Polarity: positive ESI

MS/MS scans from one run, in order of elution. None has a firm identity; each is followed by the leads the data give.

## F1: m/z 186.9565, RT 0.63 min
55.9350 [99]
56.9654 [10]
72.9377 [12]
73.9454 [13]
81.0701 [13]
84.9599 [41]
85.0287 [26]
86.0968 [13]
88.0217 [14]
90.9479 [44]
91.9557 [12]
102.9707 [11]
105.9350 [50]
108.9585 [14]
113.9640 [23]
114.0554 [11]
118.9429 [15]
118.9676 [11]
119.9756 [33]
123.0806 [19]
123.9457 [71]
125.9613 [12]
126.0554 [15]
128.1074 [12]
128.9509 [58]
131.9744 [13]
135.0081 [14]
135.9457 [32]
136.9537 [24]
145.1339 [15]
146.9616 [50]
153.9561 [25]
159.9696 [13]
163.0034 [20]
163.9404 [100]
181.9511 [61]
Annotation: Likely inorganic or metal-containing ion.

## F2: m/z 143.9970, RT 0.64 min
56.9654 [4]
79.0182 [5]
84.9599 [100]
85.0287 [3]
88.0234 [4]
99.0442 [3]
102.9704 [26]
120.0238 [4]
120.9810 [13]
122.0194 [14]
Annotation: Likely inorganic or metal-containing ion.

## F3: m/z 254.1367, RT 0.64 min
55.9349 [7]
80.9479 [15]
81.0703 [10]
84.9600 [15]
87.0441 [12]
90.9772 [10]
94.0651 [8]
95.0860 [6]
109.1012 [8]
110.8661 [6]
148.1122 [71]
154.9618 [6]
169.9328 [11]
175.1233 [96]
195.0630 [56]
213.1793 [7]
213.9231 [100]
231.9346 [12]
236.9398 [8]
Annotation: Composition C11H21NNaO4+; not identified further. This scan alone may not settle the call.

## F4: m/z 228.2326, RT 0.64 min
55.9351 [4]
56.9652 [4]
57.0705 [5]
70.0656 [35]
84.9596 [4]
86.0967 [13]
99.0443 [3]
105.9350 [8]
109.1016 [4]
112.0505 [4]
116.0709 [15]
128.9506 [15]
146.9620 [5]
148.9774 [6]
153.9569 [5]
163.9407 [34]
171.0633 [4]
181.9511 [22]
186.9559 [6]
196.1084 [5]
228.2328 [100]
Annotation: Composition C14H30NO+; not identified further. This scan alone may not settle the call.

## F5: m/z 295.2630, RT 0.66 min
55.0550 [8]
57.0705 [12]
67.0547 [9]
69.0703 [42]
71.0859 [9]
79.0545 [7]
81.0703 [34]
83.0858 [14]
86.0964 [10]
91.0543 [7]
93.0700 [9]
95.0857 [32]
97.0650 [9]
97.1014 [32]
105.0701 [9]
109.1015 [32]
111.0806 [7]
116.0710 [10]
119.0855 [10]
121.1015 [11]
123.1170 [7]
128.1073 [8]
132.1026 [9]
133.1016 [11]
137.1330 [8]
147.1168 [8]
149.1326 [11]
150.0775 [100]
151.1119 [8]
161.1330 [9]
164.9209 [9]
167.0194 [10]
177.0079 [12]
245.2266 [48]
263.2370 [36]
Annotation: Ion formula probably C19H35O2+.
Peaks: 55.0550: C4H7+; 57.0705: C4H9+; 67.0547: C5H7+; 69.0703: C5H9+; 71.0859: C5H11+; 79.0545: C6H7+; 81.0703: C6H9+; 83.0858: C6H11+; 91.0543: C7H7+; 93.0700: C7H9+; 95.0857: C7H11+; 97.0650: C6H9O+; 97.1014: C7H13+; 105.0701: C8H9+; 109.1015: C8H13+; 111.0806: C7H11O+; 119.0855: C9H11+; 121.1015: C9H13+; 123.1170: C9H15+; 133.1016: C10H13+; 137.1330: C10H17+; 147.1168: C11H15+; 149.1326: C11H17+; 151.1119: C10H15O+; 161.1330: C12H17+; 245.2266: C18H29+ loss of CH6O2; 263.2370: C18H31O+ loss of CH4O

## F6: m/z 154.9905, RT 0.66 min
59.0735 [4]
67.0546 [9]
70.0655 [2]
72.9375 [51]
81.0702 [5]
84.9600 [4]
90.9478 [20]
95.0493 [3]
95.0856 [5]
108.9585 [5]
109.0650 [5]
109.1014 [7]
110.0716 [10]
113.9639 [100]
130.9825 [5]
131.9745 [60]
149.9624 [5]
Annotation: Likely inorganic or metal-containing ion.

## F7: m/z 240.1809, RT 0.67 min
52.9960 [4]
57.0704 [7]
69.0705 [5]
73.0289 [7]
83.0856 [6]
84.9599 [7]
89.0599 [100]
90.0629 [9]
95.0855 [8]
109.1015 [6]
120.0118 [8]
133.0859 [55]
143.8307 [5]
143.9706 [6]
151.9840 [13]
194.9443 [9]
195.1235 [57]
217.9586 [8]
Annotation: Likely 3,6,9,12-Tetraoxatetradecan-1-ol, CCOCCOCCOCCOCCO (C10H22O5, [M+NH4]+). This scan alone may not settle the call.
Possible structures for C10H22O5 [M+NH4]+ (probability): 3,6,9,12-Tetraoxatetradecan-1-ol, CCOCCOCCOCCOCCO: 72%; none of these: 28%
Peaks: 57.0704: C4H9+; 69.0705: C5H9+; 73.0289: C3H5O2+; 83.0856: C6H11+; 89.0599: C4H9O2+; 95.0855: C7H11+; 109.1015: C8H13+; 195.1235: C8H19O5+ loss of C2H7N

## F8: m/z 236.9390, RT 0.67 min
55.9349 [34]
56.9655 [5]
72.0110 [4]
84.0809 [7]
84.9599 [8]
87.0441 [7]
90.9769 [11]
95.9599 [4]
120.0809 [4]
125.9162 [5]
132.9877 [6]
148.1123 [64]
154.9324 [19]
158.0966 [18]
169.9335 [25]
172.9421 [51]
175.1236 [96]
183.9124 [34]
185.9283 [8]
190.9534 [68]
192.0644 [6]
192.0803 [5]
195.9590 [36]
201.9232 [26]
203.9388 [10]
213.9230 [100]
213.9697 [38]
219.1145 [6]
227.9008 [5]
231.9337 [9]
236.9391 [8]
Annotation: Likely inorganic or metal-containing ion.

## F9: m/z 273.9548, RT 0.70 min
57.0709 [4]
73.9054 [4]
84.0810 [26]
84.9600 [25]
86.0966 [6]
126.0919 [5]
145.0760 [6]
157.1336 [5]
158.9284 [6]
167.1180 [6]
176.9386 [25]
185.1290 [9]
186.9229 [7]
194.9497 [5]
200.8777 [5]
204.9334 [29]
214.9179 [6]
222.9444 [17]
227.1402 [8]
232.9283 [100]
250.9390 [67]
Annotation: Likely inorganic or metal-containing ion.

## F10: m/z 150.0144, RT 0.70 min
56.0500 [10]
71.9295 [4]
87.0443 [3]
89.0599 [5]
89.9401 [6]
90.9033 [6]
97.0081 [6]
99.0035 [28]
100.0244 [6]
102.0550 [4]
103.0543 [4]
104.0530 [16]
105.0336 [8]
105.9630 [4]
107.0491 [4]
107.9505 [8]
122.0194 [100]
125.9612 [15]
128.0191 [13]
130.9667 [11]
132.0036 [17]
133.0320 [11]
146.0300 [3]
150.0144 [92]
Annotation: Precursor loses H2O to 132.0036, CO to 122.0194.

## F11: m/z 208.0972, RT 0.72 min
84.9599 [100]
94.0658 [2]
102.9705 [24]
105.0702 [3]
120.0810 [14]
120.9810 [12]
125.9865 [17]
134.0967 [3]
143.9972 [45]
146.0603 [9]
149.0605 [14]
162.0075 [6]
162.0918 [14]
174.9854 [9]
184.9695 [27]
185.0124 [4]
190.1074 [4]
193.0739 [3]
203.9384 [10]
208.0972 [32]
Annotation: Ion formula probably C11H14NO3+. Some main peaks are unassigned, so the spectrum may be mixed.

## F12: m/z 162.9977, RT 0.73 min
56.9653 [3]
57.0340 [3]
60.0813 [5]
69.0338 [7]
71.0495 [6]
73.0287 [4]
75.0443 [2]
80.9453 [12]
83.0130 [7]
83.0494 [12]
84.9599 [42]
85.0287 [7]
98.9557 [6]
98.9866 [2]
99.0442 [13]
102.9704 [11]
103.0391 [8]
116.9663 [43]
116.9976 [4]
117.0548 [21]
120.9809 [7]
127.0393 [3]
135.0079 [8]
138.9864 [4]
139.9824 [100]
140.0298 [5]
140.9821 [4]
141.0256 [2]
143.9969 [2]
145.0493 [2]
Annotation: Likely inorganic or metal-containing ion. This scan alone may not settle the call.

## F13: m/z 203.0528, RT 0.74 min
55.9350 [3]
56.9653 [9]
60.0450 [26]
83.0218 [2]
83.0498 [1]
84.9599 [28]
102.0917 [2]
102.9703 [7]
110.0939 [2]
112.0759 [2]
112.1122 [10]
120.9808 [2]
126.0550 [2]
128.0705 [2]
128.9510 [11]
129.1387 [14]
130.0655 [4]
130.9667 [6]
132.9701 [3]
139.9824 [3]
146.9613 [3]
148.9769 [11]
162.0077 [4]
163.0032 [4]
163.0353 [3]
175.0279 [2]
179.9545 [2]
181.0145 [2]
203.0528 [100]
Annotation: Ion formula probably C6H12NaO6+. Some main peaks are unassigned, so the spectrum may be mixed.

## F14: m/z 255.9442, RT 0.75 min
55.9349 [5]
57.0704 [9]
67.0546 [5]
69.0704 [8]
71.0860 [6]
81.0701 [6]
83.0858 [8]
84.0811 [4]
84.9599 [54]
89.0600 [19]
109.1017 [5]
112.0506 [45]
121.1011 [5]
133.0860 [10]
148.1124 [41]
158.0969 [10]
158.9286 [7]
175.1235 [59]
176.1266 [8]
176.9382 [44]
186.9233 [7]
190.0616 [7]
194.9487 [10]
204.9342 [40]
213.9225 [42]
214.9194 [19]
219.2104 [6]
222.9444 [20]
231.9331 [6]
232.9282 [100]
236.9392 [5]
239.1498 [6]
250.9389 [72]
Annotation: Likely inorganic or metal-containing ion. This scan alone may not settle the call.

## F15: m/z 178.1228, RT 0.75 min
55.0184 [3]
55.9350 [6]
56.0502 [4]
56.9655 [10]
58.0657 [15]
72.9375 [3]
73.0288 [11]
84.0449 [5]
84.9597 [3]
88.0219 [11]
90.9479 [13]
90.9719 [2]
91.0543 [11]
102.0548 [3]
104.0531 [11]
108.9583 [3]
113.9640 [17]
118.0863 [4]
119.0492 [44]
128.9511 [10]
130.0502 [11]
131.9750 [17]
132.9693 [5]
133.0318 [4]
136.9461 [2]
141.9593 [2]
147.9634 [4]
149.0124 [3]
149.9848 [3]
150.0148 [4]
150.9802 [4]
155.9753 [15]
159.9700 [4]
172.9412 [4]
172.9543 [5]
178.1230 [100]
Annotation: Composition C11H16NO+; not identified further.

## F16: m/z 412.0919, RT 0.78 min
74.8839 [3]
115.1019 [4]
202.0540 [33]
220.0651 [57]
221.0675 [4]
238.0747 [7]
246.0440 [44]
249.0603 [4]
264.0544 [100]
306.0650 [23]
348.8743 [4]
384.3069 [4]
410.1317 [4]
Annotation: Ranked ion formulas (unconfirmed): C14H22NO11S+, score 0.18.
